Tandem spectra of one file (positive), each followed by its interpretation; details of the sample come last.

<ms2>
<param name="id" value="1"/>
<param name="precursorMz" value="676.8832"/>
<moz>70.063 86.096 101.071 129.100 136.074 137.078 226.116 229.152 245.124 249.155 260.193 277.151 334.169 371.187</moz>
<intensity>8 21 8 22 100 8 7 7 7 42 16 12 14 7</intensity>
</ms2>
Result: Small ions: 101.071 C4H9N2O+, 86.096 C5H12N+. Often a marker: 86.096 (leucine or isoleucine immonium); isomers are possible. RT 4.8 min.

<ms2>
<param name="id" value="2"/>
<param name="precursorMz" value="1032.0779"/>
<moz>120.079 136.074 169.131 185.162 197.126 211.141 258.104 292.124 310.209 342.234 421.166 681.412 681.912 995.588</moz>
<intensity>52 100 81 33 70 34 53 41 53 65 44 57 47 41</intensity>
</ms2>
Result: No confident match or formula. RT 4.8 min.

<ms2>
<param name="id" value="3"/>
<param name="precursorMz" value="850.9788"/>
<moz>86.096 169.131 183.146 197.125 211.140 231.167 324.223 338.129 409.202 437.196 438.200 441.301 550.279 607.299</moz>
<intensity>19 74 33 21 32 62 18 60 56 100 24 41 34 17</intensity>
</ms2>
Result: Small ions: 86.096 C5H12N+. Often a marker: 86.096 (leucine or isoleucine immonium); isomers are possible. RT 4.9 min.

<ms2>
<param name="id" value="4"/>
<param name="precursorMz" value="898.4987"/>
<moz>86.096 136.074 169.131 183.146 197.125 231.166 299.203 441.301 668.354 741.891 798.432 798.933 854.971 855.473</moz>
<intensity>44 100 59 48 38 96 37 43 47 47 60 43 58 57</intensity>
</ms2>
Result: Small ions: 86.096 C5H12N+. Often a marker: 86.096 (leucine or isoleucine immonium); isomers are possible. RT 4.9 min.

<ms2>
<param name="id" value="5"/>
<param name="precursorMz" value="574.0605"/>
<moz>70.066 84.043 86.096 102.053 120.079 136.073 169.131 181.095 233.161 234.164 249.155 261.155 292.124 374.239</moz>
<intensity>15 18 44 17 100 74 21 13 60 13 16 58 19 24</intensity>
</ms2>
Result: Small ions: 86.096 C5H12N+, 70.066 C4H8N+. Often a marker: 86.096 (leucine or isoleucine immonium), 70.066 (proline immonium); isomers are possible. RT 5.0 min.

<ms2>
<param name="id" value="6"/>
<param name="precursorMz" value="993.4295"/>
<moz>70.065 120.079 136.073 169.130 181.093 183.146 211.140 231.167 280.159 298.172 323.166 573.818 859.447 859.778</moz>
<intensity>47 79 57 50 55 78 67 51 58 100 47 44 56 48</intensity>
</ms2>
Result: Small ions: 70.065 C4H8N+. Often a marker: 70.065 (proline immonium); isomers are possible. RT 5.0 min.

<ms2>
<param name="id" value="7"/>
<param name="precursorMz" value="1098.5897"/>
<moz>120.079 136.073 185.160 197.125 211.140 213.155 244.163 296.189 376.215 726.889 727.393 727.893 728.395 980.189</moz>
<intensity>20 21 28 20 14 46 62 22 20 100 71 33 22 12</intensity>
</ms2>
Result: No annotation. RT 5.2 min.

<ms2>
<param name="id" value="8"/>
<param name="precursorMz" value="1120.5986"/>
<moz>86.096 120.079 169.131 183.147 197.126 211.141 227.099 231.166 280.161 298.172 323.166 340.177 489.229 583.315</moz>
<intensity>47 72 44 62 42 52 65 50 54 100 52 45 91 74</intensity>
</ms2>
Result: Small ions: 86.096 C5H12N+. Often a marker: 86.096 (leucine or isoleucine immonium); isomers are possible. RT 5.2 min.

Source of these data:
Source given for the study: food metagenome
Instrument: maXis
Preparation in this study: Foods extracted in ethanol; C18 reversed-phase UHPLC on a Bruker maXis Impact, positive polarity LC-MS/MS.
Sample: dose: 10x dilution; material: food; method: C18 RP-UHPLC, positive mode, maXis Impact; extract: ethanol
Project: FOOD Project - Plate 1
Keywords: Global FoodOmics, plate_1, simple and complex
